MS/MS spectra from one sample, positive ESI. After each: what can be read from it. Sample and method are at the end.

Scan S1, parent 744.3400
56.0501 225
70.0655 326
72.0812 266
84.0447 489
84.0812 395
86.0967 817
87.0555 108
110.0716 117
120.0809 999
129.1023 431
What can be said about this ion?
Unknown. Retention time: 4.1 min.

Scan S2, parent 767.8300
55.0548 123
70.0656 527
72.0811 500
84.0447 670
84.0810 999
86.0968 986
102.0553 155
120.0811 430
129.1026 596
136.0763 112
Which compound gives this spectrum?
No confident match or formula. Retention time: 4.4 min.

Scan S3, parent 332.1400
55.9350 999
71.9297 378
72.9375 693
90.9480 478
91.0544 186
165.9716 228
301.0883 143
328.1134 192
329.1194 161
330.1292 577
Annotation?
Probably not a sample metabolite as such: iron adduct ion, FeC14H27N3ONa+. Retention time: 7.5 min.

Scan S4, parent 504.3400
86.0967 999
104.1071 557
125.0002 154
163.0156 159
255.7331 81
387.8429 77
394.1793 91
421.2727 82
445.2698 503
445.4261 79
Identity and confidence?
No annotation. Retention time: 6.4 min.

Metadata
Species: Mus musculus
MS platform: Q Exactive
Preparation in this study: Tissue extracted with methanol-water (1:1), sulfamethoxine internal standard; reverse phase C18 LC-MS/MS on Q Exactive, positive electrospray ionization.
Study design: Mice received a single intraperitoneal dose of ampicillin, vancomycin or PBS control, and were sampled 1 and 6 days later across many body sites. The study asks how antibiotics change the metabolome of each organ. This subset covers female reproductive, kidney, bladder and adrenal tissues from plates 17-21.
Sample metadata: method: C18 reverse phase, positive ESI, Q Exactive; sex: female; extract: methanol-water (1:1); material: uterus
Dataset: ABX 3D Mouse Plates 17-21
Tags: Antibiotics, mouse models
